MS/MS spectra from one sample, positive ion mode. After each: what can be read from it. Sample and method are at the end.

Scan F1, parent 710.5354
strong (>30%): 123.041 137.058 193.083 195.100 [C11H15O3+] 197.077 209.079 237.110 [C13H17O4+] 255.119 309.259 329.158 337.251 [C24H33O+] 355.260 [C24H35O2+] 414.301 430.293 [C26H40NO4+]
medium (5-30%): 97.064 [C6H9O+] 123.080 147.118 149.133 165.051 169.086 [C9H13O3+] 179.104 181.084 183.062 223.093 245.154 253.105 [C13H17O5+] 267.121 [C14H19O5+] 293.134 295.151 [C16H23O5+] 353.159 [C21H23NO4+•] 365.195 [C20H29O6+] 367.174 [C22H25NO4+•] 369.189 385.185 [C22H27NO5+•] 403.193 412.283 [C26H38NO3+]
Annotation?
Ion C44H72NO6+, likely [M+H]+ of C44H71NO6; structure open. Likely class: Steroids and steroid derivatives. This scan alone may not settle the call. Confidence 0.90. Elutes at 613 s.
Candidates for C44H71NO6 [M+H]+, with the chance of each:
  CCCCCC=CCC=CCCCCCCCC(=O)OC1CCC2(C)C(CCC3C2CC(=O)C2(C)C(C(C)CCC(=O)NCC(=O)O)CCC32)C1 (in silico), p=0.17
  none of these, p=0.83

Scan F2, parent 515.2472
strong (>30%): 123.041 123.079 124.085 137.057 137.095 [C9H13O+] 181.083 183.065 [C10H7N4+] 195.099 [C9H13N3O2+•] 197.078 209.078 237.109 [C11H15N3O3+•] 255.120 267.119 [C10H15N6O3+]
medium (5-30%): 95.086 [C7H11+] 97.063 [C6H9O+] 99.044 [C5H7O2+] 109.101 [C8H13+] 111.079 [C7H11O+] 115.074 [C6H11O2+] 121.100 [C9H13+] 153.088 [C7H11N3O+•] 169.085 [C9H13O3+] 179.105 [C11H15O2+] 193.083 [C7H9N6O+] 211.093 [C7H11N6O2+] 235.132 [C14H19O3+] 251.125 [C14H19O4+] 256.262 269.136 283.262 295.152 [C16H23O5+] 313.163 [C16H25O6+] 325.162 [C17H25O6+] 512.502 513.268 515.254
What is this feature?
Ion formula probably C21H35N6O9+. This spectrum alone may not be enough to confirm it. Confidence 0.76. Elutes at 623 s.

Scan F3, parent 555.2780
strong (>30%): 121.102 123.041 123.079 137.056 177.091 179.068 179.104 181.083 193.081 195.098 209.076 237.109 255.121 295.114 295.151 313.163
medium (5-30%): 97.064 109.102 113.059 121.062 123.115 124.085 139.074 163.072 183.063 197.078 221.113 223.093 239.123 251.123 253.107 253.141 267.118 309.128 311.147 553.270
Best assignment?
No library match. Ranked ion formulas (unconfirmed): C26H44NaO11+ (91% of fragment height). Small ions: 123.115 C9H15+, 113.059 C6H9O2+. Elutes at 624 s.

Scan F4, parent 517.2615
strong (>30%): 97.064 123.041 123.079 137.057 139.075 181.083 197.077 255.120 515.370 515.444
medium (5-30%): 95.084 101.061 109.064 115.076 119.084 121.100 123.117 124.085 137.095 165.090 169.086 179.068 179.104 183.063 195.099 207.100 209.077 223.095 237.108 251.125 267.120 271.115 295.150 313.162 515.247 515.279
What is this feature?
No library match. No confident formula. Small ions: 169.086 C9H13O3+, 165.090 C10H13O2+, 123.117 C9H15+, 121.100 C9H13+, 119.084 C9H11+, 97.064 C6H9O+, 95.084 C7H11+. Elutes at 617 s.

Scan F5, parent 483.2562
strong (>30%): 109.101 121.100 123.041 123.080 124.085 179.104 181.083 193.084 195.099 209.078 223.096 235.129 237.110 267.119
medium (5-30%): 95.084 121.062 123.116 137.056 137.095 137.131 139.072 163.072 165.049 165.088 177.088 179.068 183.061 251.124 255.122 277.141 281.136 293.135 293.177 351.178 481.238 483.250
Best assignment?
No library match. Ranked ion formulas (unconfirmed): C23H40NaO9+ (96% of fragment height). Small ions: 137.131 C10H17+, 123.116 C9H15+, 121.100 C9H13+, 109.101 C8H13+. Elutes at 614 s.

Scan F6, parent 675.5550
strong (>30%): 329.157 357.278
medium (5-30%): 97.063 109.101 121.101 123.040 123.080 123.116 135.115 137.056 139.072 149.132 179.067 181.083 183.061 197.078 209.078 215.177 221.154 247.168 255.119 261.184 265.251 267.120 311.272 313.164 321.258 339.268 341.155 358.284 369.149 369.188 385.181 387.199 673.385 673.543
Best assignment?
Ion formula probably C42H75O6+. This scan alone may not settle the call. Elutes at 618 s.

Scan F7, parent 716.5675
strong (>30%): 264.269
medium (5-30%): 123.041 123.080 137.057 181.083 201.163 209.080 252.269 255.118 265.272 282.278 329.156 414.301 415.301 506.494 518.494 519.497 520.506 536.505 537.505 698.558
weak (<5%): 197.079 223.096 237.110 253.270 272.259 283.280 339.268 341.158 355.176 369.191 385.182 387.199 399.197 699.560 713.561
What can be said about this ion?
Ion formula C40H78NO9+; adduct and structure open. This scan alone may not settle the call. Elutes at 609 s.

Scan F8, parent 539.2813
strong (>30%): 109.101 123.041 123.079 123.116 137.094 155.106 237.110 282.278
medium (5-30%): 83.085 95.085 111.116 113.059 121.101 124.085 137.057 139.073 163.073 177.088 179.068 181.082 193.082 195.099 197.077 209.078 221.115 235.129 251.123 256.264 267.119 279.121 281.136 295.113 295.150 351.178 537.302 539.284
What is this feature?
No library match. No confident formula. Small ions: 123.116 C9H15+, 111.116 C8H15+, 109.101 C8H13+, 95.085 C7H11+, 83.085 C6H11+. Elutes at 611 s.

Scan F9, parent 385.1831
strong (>30%): 123.042 123.080 181.083 183.062 [C7H12NaO4+] 255.119
medium (5-30%): 81.070 [C6H9+] 93.070 [C7H9+] 95.085 [C7H11+] 97.065 [C6H9O+] 99.044 [C5H7O2+] 107.083 109.064 [C7H9O+] 109.099 111.080 [C7H11O+] 113.059 [C6H9O2+] 115.073 121.061 [C6H10NaO+] 121.100 [C9H13+] 124.086 137.058 137.096 [C9H13O+] 139.076 151.072 [C7H12NaO2+] 155.068 159.117 163.071 165.053 [C9H9O3+] 179.065 179.106 [C11H15O2+] 193.083 [C9H14NaO3+] 195.098 [C9H16NaO3+] 197.078 209.078 237.109 253.102 385.181 [precursor]
Identity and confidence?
Ion formula probably C17H30NaO8+. This scan alone may not settle the call. Confidence 0.72. Elutes at 622 s.

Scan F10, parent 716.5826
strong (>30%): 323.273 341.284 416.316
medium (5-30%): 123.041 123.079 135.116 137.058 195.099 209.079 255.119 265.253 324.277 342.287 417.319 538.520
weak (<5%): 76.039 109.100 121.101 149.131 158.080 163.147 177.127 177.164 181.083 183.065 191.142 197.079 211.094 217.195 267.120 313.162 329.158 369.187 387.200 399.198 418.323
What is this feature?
Ion formula probably C44H78NO6+. This scan alone may not settle the call. Elutes at 618 s.

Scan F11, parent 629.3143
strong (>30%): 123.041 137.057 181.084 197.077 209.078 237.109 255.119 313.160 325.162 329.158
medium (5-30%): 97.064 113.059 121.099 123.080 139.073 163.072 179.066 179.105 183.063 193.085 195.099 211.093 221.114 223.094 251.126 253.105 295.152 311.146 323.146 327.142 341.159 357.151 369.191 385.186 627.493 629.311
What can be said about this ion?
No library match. No confident formula. Small ions: 113.059 C6H9O2+. Elutes at 615 s.

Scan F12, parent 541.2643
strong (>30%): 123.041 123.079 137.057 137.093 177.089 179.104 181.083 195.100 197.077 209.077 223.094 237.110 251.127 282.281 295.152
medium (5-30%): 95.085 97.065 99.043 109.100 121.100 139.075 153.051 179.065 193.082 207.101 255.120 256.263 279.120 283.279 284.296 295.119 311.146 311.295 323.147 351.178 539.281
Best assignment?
Ion formula probably C27H41O11+. This spectrum alone may not be enough to confirm it. Elutes at 616 s.

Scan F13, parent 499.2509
strong (>30%): 97.063 [C6H9O+] 121.062 [C6H10NaO+] 123.041 123.080 124.086 137.057 177.089 [C11H13O2+] 179.103 [C9H16NaO2+] 181.082 183.061 [C7H12NaO4+] 195.100 [C11H15O3+] 209.078 237.108 [C11H18NaO4+] 255.120 499.251 [precursor]
medium (5-30%): 109.064 [C7H9O+] 113.058 [C6H9O2+] 121.101 [C9H13+] 137.096 [C9H13O+] 139.073 161.095 [C11H13O+] 163.071 165.089 [C10H13O2+] 179.069 [C10H11O3+] 197.079 221.117 [C13H17O3+] 223.095 [C12H15O4+] 235.132 [C14H19O3+] 237.144 [C12H22NaO3+] 251.125 [C14H19O4+] 253.139 [C12H22NaO4+] 267.118 [C12H20NaO5+] 283.115 295.151 [C16H23O5+] 309.168 [C17H25O5+] 497.261
What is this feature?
Ion formula probably C23H40NaO10+. Confidence 0.56. Elutes at 622 s.

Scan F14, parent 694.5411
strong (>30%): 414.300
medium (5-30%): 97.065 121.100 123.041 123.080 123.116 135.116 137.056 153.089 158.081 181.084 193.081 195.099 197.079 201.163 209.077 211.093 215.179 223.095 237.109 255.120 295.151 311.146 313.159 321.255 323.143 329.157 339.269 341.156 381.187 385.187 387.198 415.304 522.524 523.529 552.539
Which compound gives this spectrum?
Ion formula probably C44H72NO5+. This ion alone may not settle the call. Elutes at 615 s.

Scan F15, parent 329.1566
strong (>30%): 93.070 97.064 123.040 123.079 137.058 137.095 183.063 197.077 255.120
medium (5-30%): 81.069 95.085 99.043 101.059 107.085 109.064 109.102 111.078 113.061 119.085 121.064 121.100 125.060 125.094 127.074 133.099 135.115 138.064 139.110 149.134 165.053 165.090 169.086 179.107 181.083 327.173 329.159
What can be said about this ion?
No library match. No confident formula. Small ions: 165.090 C10H13O2+, 137.095 C9H13O+, 135.115 C10H15+, 121.064 C8H9O+, 119.085 C9H11+, 109.064 C7H9O+, 107.085 C8H11+, 101.059 C5H9O2+, 97.064 C6H9O+, 95.085 C7H11+, 93.070 C7H9+, 81.069 C6H9+. Elutes at 621 s.

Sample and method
Source given for the study: Homo sapiens
Mass spectrometer: maXis
Extract: ethanol
Method: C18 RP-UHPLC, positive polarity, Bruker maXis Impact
Study: CIAO C18-LC-MS/MS Positive Polarity
